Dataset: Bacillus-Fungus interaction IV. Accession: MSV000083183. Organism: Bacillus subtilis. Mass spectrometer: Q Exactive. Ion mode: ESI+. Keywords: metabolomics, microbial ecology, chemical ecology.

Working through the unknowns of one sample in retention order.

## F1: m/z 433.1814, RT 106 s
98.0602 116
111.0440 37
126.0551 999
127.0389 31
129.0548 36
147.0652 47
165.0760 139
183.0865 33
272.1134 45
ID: Ion formula probably C18H29N2O10+. Confidence 0.75.
Peaks: 98.0602: C5H8NO+ | 126.0551: C6H8NO2+ | 147.0652: C6H11O4+ | 165.0760: C6H13O5+ | 272.1134: C12H18NO6+

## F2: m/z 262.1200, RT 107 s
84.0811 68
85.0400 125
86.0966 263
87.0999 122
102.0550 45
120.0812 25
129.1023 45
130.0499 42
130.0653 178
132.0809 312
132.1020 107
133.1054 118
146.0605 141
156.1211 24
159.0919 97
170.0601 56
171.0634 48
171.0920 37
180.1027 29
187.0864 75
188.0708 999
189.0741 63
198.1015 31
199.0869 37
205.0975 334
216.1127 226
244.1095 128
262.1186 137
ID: [M+H]+ of C13H15N3O3; a weak lead is Glycyl-tryptophan, NCC(=O)NC(Cc1c[nH]c2ccccc12)C(=O)O or something close to it. Class: Carboxylic acids and derivatives. Confidence 0.65.
Peaks: 84.0811: C5H10N+ | 85.0400: C3H5N2O+ | 86.0966: C5H12N+ | 102.0550: C4H8NO2+ | 130.0499: C5H8NO3+ | 130.0653: C9H8N+ | 132.0809: C9H10N+ | 146.0605: C9H8NO+ | 159.0919: C10H11N2+ | 170.0601: C11H8NO+ | 187.0864: C11H11N2O+ | 188.0708: C11H10NO2+ | 205.0975: C11H13N2O2+ | 216.1127: C12H14N3O+ | 244.1095: C13H14N3O2+ | 262.1186: C13H16N3O3+ precursor
Chance of each structure for C13H15N3O3 [M+H]+: Glycyl-tryptophan, NCC(=O)NC(Cc1c[nH]c2ccccc12)C(=O)O 65% | something else 35%

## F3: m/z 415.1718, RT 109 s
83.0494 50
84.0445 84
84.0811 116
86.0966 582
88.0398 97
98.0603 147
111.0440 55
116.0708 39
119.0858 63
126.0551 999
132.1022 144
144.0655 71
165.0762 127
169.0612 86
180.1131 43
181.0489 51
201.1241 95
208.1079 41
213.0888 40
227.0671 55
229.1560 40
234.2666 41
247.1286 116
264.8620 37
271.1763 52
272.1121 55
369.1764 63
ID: Ion formula probably C18H27N2O9+. This ion alone may not settle the call. Confidence 0.73.
Peaks: 83.0494: C5H7O+ | 84.0445: C4H6NO+ | 84.0811: C5H10N+ | 86.0966: C5H12N+ | 88.0398: C3H6NO2+ | 98.0603: C5H8NO+ | 111.0440: C6H7O2+ | 119.0858: C9H11+ | 126.0551: C6H8NO2+ | 132.1022: C6H14NO2+ | 144.0655: C6H10NO3+ | 165.0762: C6H13O5+ | 169.0612: C7H9N2O3+ | 181.0489: C9H9O4+ | 201.1241: C9H17N2O3+ | 227.0671: C9H11N2O5+ | 247.1286: C10H19N2O5+ | 272.1121: C12H18NO6+

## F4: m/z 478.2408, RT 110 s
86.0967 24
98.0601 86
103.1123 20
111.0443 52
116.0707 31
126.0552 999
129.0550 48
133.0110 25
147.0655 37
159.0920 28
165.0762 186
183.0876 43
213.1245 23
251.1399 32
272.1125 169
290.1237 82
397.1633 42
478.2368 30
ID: Small ions: 126.0552 C6H8NO2+, 111.0443 C6H7O2+, 98.0601 C5H8NO+. Candidate ion formulas, none certain: C23H37NNaO8+ (96% of fragment height).

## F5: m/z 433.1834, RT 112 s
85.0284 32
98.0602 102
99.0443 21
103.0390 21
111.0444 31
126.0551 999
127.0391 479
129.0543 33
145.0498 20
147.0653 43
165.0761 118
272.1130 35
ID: Ion formula probably C18H29N2O10+. Confidence 0.75.
Peaks: 98.0602: C5H8NO+ | 126.0551: C6H8NO2+ | 127.0391: C6H7O3+ | 147.0653: C6H11O4+ | 165.0761: C6H13O5+

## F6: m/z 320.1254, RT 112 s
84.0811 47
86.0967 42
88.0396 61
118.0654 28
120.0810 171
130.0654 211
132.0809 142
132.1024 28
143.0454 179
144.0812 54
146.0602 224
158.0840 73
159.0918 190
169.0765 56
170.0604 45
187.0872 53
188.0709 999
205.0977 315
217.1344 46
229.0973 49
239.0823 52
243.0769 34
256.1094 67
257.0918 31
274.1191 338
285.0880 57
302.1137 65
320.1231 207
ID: [M+H]+ of C15H17N3O5; a weak lead is aspartyltryptophan, NC(CC(=O)O)C(=O)NC(Cc1c[nH]c2ccccc12)C(=O)O or something close to it. Class: Carboxylic acids and derivatives. Confidence 0.54.
Peaks: 84.0811: C5H10N+ | 86.0967: C5H12N+ | 88.0396: C3H6NO2+ | 120.0810: C8H10N+ | 130.0654: C9H8N+ | 132.0809: C9H10N+ | 143.0454: C5H7N2O3+ | 144.0812: C10H10N+ | 146.0602: C9H8NO+ | 159.0918: C10H11N2+ | 169.0765: C11H9N2+ | 170.0604: C11H8NO+ | 187.0872: C11H11N2O+ | 188.0709: C11H10NO2+ | 205.0977: C11H13N2O2+ | 217.1344: C13H17N2O+ | 229.0973: C13H13N2O2+ | 239.0823: C14H11N2O2+ | 256.1094: C14H14N3O2+ | 274.1191: C14H16N3O3+ | 285.0880: C15H13N2O4+ | 302.1137: C15H16N3O4+ | 320.1231: C15H18N3O5+ precursor
Chance of each structure for C15H17N3O5 [M+H]+: aspartyltryptophan, NC(CC(=O)O)C(=O)NC(Cc1c[nH]c2ccccc12)C(=O)O 54% | NC(CC(=O)NC(Cc1c[nH]c2ccccc12)C(=O)O)C(=O)O 4% | something else 42%

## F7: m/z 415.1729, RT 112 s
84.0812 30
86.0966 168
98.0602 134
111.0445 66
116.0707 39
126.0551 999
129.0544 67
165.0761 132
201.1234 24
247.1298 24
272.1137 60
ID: Ion formula probably C18H27N2O9+. This ion alone may not settle the call. Confidence 0.61.
Peaks: 86.0966: C5H12N+ | 98.0602: C5H8NO+ | 111.0445: C6H7O2+ | 126.0551: C6H8NO2+ | 129.0544: C6H9O3+ | 165.0761: C6H13O5+ | 272.1137: C12H18NO6+

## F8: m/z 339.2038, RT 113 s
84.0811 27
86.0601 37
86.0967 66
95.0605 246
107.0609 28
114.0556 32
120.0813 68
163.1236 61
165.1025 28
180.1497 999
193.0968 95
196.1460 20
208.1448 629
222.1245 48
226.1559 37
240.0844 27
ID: C16H27N4O4+; most likely C16H26N4O4 as [M+H]+. No structure assigned. Class: Carboxylic acids and derivatives. This scan alone may not settle the call. Confidence 0.78.
Peaks: 86.0967: C5H12N+ | 95.0605: C5H7N2+ | 120.0813: C8H10N+ | 163.1236: C10H15N2+ | 180.1497: C10H18N3+ | 193.0968: C10H13N2O2+ | 208.1448: C11H18N3O+ | 222.1245: C11H16N3O2+

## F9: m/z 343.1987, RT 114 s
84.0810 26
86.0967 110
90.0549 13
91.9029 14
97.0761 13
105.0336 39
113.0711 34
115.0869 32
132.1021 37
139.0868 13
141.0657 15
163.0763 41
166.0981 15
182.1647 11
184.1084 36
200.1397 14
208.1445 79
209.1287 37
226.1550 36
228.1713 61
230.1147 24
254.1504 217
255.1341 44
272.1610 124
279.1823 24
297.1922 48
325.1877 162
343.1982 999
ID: Mass differences fit H2O to 325.1877, CH2O2 to 297.1922, CH2O2 + H2O to 279.1823. Candidate ion formulas, none certain: C15H27N4O5+ (100% of fragment height). Top candidate: [M+H]+ of C15H26N4O5. Assuming C15H27N4O5+: fragment formulas: 325.1877 C15H25N4O4+, 297.1922 C14H25N4O3+, 279.1823 C14H23N4O2+, 272.1610 C12H22N3O4+, 255.1341 C12H19N2O4+, 254.1504 C12H20N3O3+, 230.1147 C9H16N3O4+, 228.1713 C11H22N3O2+, 226.1550 C11H20N3O2+, 209.1287 C11H17N2O2+, 208.1445 C11H18N3O+, 200.1397 C9H18N3O2+, 184.1084 C8H14N3O2+, 182.1647 C10H20N3+, 166.0981 C8H12N3O+, 163.0763 C10H11O2+, 141.0657 C6H9N2O2+, 139.0868 C7H11N2O+, 132.1021 C6H14NO2+, 115.0869 C5H11N2O+, 113.0711 C5H9N2O+, 105.0336 C7H5O+, 97.0761 C5H9N2+, 90.0549 C3H8NO2+, 86.0967 C5H12N+, 84.0810 C5H10N+.

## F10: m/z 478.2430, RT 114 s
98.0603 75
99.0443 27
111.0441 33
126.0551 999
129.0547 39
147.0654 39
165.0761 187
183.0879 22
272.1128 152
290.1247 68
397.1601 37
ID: Candidate ion formulas, none certain: C25H36NO8+ (85% of fragment height). Assuming C25H36NO8+: peaks explained: 290.1247 C12H20NO7+, 272.1128 C12H18NO6+, 165.0761 C6H13O5+.

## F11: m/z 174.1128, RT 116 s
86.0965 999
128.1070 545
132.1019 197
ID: [M+H]+ of C8H15NO3; a weak lead is N-acetyl-l-leucine, CC(=O)NC(CC(C)C)C(=O)O or something close to it. Class: Carboxylic acids and derivatives. Confidence 0.63.
Peaks: 86.0965: C5H12N+ | 128.1070: C7H14NO+ | 132.1019: C6H14NO2+
Chance of each structure for C8H15NO3 [M+H]+: N-acetyl-l-leucine, CC(=O)NC(CC(C)C)C(=O)O 63% | N-Acetyl-allo-isoleucine, CCC(C)C(NC(C)=O)C(=O)O 6% | N-acetyl-d-norleucine, CCCCC(NC(C)=O)C(=O)O 6% | something else 25%

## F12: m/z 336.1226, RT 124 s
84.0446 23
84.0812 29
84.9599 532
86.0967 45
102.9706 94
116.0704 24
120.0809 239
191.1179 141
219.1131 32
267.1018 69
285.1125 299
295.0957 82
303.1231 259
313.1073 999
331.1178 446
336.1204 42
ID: Probably not a sample metabolite as such: calcium adduct ion, CaC14H22N3O4+. Confidence 0.66.

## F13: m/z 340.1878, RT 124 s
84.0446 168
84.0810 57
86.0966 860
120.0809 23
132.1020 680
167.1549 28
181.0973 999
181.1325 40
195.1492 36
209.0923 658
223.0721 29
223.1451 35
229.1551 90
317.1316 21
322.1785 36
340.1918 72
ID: C16H26N3O5+; most likely C16H25N3O5 as [M+H]+. No structure assigned. Confidence 0.73.
Peaks: 84.0446: C4H6NO+ | 84.0810: C5H10N+ | 86.0966: C5H12N+ | 132.1020: C6H14NO2+ | 181.0973: C9H13N2O2+ | 209.0923: C10H13N2O3+ | 229.1551: C11H21N2O3+
Chance of each structure for C16H25N3O5 [M+H]+: CC(C)CC(NC(=O)C1CCCN1C(=O)C1CCC(=O)N1)C(=O)O (in silico) 8% | CCC(C)C(NC(=O)C1CCCN1C(=O)C1CCC(=O)N1)C(=O)O (in silico) 6% | something else 86%

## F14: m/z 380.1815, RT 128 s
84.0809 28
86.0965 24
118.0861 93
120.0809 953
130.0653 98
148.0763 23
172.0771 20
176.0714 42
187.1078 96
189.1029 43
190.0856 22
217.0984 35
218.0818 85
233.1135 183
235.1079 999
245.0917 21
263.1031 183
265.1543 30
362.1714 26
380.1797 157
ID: [M+H]+ of C18H25N3O6; a weak lead is Phe-Asp-Val, CC(C)C(NC(=O)C(CC(=O)O)NC(=O)C(N)Cc1ccccc1)C(=O)O or something close to it. Confidence 0.61.
Peaks: 118.0861: C5H12NO2+ | 120.0809: C8H10N+ | 130.0653: C9H8N+ | 176.0714: C10H10NO2+ | 187.1078: C8H15N2O3+ | 189.1029: C11H13N2O+ | 218.0818: C12H12NO3+ | 233.1135: C9H17N2O5+ | 235.1079: C12H15N2O3+ | 263.1031: C13H15N2O4+ | 380.1797: C18H26N3O6+ precursor
Chance of each structure for C18H25N3O6 [M+H]+: Phe-Asp-Val, CC(C)C(NC(=O)C(CC(=O)O)NC(=O)C(N)Cc1ccccc1)C(=O)O 61% | Asp-Phe-Val, CC(C)C(NC(=O)C(Cc1ccccc1)NC(=O)C(N)CC(=O)O)C(=O)O 6% | something else 33%

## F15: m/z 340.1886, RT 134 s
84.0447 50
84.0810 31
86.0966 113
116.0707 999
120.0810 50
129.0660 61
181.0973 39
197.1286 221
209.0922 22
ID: [M+H]+ of C16H25N3O5; a weak lead is CCC(C)C(NC(=O)C1CCC(=O)N1)C(=O)N1CCCC1C(=O)O or something close to it. Confidence 0.58.
Peaks: 84.0447: C4H6NO+ | 86.0966: C5H12N+ | 116.0707: C5H10NO2+ | 120.0810: C8H10N+ | 129.0660: C5H9N2O2+ | 197.1286: C10H17N2O2+
Chance of each structure for C16H25N3O5 [M+H]+: CCC(C)C(NC(=O)C1CCC(=O)N1)C(=O)N1CCCC1C(=O)O 58% | CC(C)CC(NC(=O)C1CCC(=O)N1)C(=O)N1CCCC1C(=O)O 11% | something else 31%

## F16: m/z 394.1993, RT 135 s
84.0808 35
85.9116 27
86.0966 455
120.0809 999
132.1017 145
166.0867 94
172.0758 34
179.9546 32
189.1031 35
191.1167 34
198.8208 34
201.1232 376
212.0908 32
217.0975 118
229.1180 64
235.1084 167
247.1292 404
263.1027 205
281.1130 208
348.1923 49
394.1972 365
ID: C19H28N3O6+; most likely C19H27N3O6 as [M+H]+. No structure assigned. Class: Polypeptides. Confidence 0.98.
Peaks: 86.0966: C5H12N+ | 120.0809: C8H10N+ | 132.1017: C6H14NO2+ | 166.0867: C9H12NO2+ | 201.1232: C9H17N2O3+ | 217.0975: C12H13N2O2+ | 229.1180: C10H17N2O4+ | 235.1084: C12H15N2O3+ | 247.1292: C10H19N2O5+ | 263.1027: C13H15N2O4+ | 281.1130: C13H17N2O5+ | 348.1923: C18H26N3O4+ | 394.1972: C19H28N3O6+ precursor
Chance of each structure for C19H27N3O6 [M+H]+: Phe-Asp-Ile, CCC(C)C(NC(=O)C(CC(=O)O)NC(=O)C(N)Cc1ccccc1)C(=O)O 19% | Phe-Asp-Leu, CC(C)CC(NC(=O)C(CC(=O)O)NC(=O)C(N)Cc1ccccc1)C(=O)O 13% | something else 68%

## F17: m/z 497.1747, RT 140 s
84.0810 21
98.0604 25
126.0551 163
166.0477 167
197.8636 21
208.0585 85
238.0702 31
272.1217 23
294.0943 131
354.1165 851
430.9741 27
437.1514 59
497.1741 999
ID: C20H30N2NaO11+; most likely C20H30N2O11 as [M+Na]+. No structure assigned. Confidence 0.83.
Peaks: 126.0551: C6H8NO2+ | 166.0477: C6H9NNaO3+ | 208.0585: C8H11NNaO4+ | 294.0943: C12H17NNaO6+ | 354.1165: C14H21NNaO8+ | 437.1514: C18H26N2NaO9+ | 497.1741: C20H30N2NaO11+ precursor

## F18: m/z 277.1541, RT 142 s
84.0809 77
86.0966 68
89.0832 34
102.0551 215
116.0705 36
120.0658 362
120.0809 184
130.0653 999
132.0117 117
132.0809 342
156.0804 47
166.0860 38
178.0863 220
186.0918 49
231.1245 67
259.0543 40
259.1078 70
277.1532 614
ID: Ion formula probably C15H21N2O3+. Class: Carboxylic acids and derivatives. This scan alone may not settle the call. Confidence 0.87.
Peaks: 84.0809: C5H10N+ | 86.0966: C5H12N+ | 102.0551: C4H8NO2+ | 120.0658: C4H10NO3+ | 120.0809: C8H10N+ | 130.0653: C9H8N+ | 132.0809: C9H10N+ | 156.0804: C11H10N+ | 178.0863: C10H12NO2+ | 186.0918: C12H12NO+ | 277.1532: C15H21N2O3+ precursor
Chance of each structure: Cyclo(Tyr-Leu), CC(C)CC1NC(=O)C(Cc2ccc(O)cc2)NC1=O as [M+H]+ 17% | CCC(C)C1NC(=O)C(Cc2ccc(O)cc2)NC1=O as [M+H]+ 17% | H-Leu-Tyr-OH, CC(C)CC(N)C(=O)NC(Cc1ccc(O)cc1)C(=O)O as [M+H-H2O]+ 3% | something else 63%

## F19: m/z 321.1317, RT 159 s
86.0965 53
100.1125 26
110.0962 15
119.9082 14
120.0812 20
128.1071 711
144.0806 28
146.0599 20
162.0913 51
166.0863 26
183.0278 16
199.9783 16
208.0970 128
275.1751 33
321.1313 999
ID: Ion formula C15H22NaO6+; adduct and structure open. This ion alone may not settle the call.
